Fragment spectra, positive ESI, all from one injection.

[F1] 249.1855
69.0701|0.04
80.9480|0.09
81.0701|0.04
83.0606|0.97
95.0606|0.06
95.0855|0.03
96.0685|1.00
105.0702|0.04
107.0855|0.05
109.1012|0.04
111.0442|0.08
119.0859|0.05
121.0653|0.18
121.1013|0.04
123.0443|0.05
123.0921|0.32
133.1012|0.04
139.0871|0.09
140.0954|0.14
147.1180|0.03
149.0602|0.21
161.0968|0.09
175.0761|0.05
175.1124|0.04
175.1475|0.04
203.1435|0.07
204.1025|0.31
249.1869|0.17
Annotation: Ion formula C16H25O2+; adduct and structure open. A better scan would help confirm this. It comes off at 13.9 min.

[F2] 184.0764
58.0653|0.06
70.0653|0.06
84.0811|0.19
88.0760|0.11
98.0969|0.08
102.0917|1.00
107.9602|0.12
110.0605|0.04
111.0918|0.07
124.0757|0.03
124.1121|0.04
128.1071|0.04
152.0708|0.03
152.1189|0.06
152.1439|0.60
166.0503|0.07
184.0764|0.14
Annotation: Fragments with one fitting formula: 111.0918 C6H11N2+, 88.0760 C4H10NO+, 58.0653 C3H8N+. It comes off at 13.9 min.

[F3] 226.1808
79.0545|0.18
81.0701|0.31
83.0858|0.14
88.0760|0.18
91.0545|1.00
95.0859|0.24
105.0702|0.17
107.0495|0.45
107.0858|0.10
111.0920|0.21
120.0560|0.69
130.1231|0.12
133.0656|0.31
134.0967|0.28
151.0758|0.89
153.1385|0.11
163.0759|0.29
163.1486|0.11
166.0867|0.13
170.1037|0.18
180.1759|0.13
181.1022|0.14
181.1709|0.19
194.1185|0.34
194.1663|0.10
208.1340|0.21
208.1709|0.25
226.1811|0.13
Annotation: Ion C13H24NO2+, likely [M+H]+ of C13H23NO2; structure open. It comes off at 13.9 min.

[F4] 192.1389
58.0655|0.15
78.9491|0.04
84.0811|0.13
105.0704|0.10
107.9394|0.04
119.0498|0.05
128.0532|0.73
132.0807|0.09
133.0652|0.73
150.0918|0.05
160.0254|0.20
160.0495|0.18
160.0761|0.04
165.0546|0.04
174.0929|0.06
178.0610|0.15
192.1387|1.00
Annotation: Ion formula C12H18NO+; adduct and structure open. It comes off at 13.9 min.

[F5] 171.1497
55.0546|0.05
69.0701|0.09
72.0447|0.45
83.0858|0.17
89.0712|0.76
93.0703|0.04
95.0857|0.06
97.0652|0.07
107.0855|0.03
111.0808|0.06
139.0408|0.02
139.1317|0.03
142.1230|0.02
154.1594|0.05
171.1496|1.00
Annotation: [M+H]+ of C9H18N2O; best candidate, uncertain: 3-Cyclohexyl-1,1-dimethylurea, CN(C)C(=O)NC1CCCCC1. It comes off at 14.0 min.
Possible structures for C9H18N2O [M+H]+ (probability): 3-Cyclohexyl-1,1-dimethylurea, CN(C)C(=O)NC1CCCCC1: 60% | not listed: 40%
Fragment ions: m/z 55.0546 C4H7+ loss of C5H12N2O | m/z 69.0701 C5H9+ loss of C4H10N2O | m/z 72.0447 C3H6NO+ loss of C6H13N | m/z 83.0858 C6H11+ loss of C3H8N2O | m/z 89.0712 C3H9N2O+ loss of C6H10 | m/z 93.0703 C7H9+ loss of C2H10N2O | m/z 95.0857 C7H11+ loss of C2H8N2O | m/z 97.0652 C6H9O+ loss of C3H10N2 | m/z 111.0808 C7H11O+ loss of C2H8N2 | m/z 171.1496 precursor

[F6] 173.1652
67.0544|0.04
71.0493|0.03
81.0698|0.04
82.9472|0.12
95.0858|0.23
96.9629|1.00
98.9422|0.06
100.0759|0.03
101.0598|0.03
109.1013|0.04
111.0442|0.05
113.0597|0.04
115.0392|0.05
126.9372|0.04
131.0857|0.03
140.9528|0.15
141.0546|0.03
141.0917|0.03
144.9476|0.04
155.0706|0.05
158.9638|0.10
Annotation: Ion C9H21N2O+, likely [M+H]+ of C9H20N2O; structure open. Much of the strong signal is not assigned to this ion. It comes off at 14.0 min.

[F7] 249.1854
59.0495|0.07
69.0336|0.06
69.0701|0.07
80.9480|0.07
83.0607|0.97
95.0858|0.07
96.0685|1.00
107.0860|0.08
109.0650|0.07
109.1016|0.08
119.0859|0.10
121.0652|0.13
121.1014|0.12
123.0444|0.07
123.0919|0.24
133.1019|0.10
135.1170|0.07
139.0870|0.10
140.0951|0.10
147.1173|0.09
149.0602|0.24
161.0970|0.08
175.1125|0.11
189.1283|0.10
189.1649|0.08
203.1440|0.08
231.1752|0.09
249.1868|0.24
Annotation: Ion formula C16H25O2+; adduct and structure open. A better scan would help confirm this. It comes off at 14.0 min.

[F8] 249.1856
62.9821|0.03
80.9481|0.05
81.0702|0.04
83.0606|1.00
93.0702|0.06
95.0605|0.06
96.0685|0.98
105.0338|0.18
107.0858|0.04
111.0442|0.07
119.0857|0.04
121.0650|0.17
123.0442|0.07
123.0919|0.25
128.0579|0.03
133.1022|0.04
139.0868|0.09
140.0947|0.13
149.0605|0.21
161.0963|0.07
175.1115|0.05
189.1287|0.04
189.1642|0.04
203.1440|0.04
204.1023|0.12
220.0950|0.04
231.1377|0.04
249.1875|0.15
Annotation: Ion formula C16H25O2+; adduct and structure open. A better scan would help confirm this. It comes off at 13.9 min.

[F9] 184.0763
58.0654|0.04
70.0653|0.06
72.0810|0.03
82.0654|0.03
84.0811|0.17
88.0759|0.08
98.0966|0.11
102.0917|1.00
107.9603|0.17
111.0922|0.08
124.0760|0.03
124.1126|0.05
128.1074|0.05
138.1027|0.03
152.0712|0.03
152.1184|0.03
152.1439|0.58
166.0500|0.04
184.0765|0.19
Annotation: Fragments with one fitting formula: 111.0922 C6H11N2+, 88.0759 C4H10NO+. It comes off at 13.9 min.

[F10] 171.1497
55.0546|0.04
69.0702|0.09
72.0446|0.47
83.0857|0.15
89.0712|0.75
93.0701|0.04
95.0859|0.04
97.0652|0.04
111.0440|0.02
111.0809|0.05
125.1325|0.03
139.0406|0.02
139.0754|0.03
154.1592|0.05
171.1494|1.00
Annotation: [M+H]+ of C9H18N2O; best candidate, uncertain: 3-Cyclohexyl-1,1-dimethylurea, CN(C)C(=O)NC1CCCCC1. It comes off at 13.8 min.
Possible structures for C9H18N2O [M+H]+ (probability): 3-Cyclohexyl-1,1-dimethylurea, CN(C)C(=O)NC1CCCCC1: 60% | not listed: 40%
Fragment ions: m/z 55.0546 C4H7+ loss of C5H12N2O | m/z 69.0702 C5H9+ loss of C4H10N2O | m/z 72.0446 C3H6NO+ loss of C6H13N | m/z 83.0857 C6H11+ loss of C3H8N2O | m/z 89.0712 C3H9N2O+ loss of C6H10 | m/z 93.0701 C7H9+ loss of C2H10N2O | m/z 95.0859 C7H11+ loss of C2H8N2O | m/z 97.0652 C6H9O+ loss of C3H10N2 | m/z 111.0809 C7H11O+ loss of C2H8N2 | m/z 171.1494 precursor

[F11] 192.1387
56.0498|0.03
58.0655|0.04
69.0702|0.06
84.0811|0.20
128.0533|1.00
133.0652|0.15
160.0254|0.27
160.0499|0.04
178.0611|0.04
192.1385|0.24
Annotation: Best ion formula, uncertain: C12H18NO+. Much of the strong signal is not assigned to this ion. It comes off at 13.9 min.

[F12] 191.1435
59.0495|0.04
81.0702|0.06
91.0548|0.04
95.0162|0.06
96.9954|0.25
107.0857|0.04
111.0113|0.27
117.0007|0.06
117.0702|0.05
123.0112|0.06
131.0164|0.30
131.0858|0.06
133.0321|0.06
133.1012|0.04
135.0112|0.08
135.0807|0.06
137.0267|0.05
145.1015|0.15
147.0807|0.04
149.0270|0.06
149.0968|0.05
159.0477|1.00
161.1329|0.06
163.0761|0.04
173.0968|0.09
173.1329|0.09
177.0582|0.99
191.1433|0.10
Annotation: Best ion formula, uncertain: C13H19O+. Much of the strong signal is not assigned to this ion. It comes off at 13.9 min.

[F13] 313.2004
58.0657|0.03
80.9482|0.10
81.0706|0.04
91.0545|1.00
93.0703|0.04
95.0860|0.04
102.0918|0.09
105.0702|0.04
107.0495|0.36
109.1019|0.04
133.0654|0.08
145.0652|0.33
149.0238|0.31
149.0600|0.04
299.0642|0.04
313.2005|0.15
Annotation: Fragments with one fitting formula: 107.0495 C7H7O+, 102.0918 C5H12NO+, 91.0545 C7H7+. It comes off at 14.0 min.

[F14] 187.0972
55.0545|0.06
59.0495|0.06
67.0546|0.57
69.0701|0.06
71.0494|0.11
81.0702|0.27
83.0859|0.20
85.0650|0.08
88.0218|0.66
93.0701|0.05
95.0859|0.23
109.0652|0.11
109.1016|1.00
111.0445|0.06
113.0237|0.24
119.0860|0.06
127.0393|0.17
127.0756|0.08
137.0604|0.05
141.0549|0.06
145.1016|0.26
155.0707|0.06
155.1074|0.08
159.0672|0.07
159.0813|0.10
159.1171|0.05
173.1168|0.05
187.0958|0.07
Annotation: Ion C9H15O4+, likely [M+H]+ of C9H14O4; structure open. It comes off at 13.9 min.
Fragment ions: m/z 55.0545 C4H7+ loss of C5H8O4 | m/z 59.0495 C3H7O+ loss of C6H8O3 | m/z 67.0546 C5H7+ loss of C4H8O4 | m/z 69.0701 C5H9+ loss of C4H6O4 | m/z 71.0494 C4H7O+ loss of C5H8O3 | m/z 81.0702 C6H9+ loss of C3H6O4 | m/z 83.0859 C6H11+ loss of C3H4O4 | m/z 85.0650 C5H9O+ loss of C4H6O3 | m/z 93.0701 C7H9+ loss of C2H6O4 | m/z 95.0859 C7H11+ loss of C2H4O4 | m/z 109.0652 C7H9O+ loss of C2H6O3 | m/z 109.1016 C8H13+ loss of CH2O4 | m/z 111.0445 C6H7O2+ loss of C3H8O2 | m/z 113.0237 C5H5O3+ loss of C4H10O | m/z 127.0393 C6H7O3+ loss of C3H8O | m/z 127.0756 C7H11O2+ loss of C2H4O2 | m/z 137.0604 C8H9O2+ loss of CH6O2 | m/z 141.0549 C7H9O3+ loss of C2H6O | m/z 155.0707 C8H11O3+ loss of CH4O | m/z 187.0958 precursor

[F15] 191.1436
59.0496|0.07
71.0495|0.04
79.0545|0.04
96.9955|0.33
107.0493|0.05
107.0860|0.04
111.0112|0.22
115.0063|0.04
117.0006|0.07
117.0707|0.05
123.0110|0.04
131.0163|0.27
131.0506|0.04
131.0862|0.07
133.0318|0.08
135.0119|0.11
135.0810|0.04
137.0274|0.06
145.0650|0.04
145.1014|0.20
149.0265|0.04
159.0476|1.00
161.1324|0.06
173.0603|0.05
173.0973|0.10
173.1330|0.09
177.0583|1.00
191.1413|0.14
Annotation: Best ion formula, uncertain: C13H19O+. Much of the strong signal is not assigned to this ion. It comes off at 14.0 min.

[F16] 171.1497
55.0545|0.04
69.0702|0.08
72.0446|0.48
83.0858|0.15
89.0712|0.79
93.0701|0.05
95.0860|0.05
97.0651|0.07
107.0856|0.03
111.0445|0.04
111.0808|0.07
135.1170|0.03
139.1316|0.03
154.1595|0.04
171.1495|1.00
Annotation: [M+H]+ of C9H18N2O; best candidate, uncertain: 3-Cyclohexyl-1,1-dimethylurea, CN(C)C(=O)NC1CCCCC1. It comes off at 13.9 min.
Possible structures for C9H18N2O [M+H]+ (probability): 3-Cyclohexyl-1,1-dimethylurea, CN(C)C(=O)NC1CCCCC1: 63% | not listed: 37%
Fragment ions: m/z 55.0545 C4H7+ loss of C5H12N2O | m/z 69.0702 C5H9+ loss of C4H10N2O | m/z 72.0446 C3H6NO+ loss of C6H13N | m/z 83.0858 C6H11+ loss of C3H8N2O | m/z 89.0712 C3H9N2O+ loss of C6H10 | m/z 93.0701 C7H9+ loss of C2H10N2O | m/z 95.0860 C7H11+ loss of C2H8N2O | m/z 97.0651 C6H9O+ loss of C3H10N2 | m/z 111.0808 C7H11O+ loss of C2H8N2 | m/z 171.1495 precursor

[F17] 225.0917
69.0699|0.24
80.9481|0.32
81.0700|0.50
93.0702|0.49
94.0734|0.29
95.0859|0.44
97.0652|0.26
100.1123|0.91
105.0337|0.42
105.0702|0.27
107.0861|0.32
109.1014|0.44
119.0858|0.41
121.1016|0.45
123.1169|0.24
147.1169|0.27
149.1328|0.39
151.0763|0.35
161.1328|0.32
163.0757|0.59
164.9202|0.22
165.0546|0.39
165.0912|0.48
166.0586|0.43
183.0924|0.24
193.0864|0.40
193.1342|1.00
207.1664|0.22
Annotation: Best ion formula, uncertain: C15H13O2+. This spectrum alone may not be enough to confirm it. It comes off at 13.8 min.

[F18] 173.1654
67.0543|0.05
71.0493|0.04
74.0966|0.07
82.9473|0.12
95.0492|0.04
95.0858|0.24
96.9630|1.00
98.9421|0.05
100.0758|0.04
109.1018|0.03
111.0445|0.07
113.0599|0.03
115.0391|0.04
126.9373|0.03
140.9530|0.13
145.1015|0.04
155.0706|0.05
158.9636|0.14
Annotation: Ion C9H21N2O+, likely [M+H]+ of C9H20N2O; structure open. Much of the strong signal is not assigned to this ion. It comes off at 13.9 min.

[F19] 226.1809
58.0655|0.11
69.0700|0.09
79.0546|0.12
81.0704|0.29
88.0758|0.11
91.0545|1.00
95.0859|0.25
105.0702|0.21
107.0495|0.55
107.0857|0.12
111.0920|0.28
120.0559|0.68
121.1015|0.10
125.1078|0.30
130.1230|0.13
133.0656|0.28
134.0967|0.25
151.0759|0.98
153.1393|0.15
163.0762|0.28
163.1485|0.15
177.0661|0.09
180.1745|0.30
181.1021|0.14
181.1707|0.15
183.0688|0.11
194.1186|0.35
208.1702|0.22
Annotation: Ion formula C13H24NO2+; adduct and structure open. A better scan would help confirm this. It comes off at 14.0 min.

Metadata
Mass spectrometer: Q Exactive
Study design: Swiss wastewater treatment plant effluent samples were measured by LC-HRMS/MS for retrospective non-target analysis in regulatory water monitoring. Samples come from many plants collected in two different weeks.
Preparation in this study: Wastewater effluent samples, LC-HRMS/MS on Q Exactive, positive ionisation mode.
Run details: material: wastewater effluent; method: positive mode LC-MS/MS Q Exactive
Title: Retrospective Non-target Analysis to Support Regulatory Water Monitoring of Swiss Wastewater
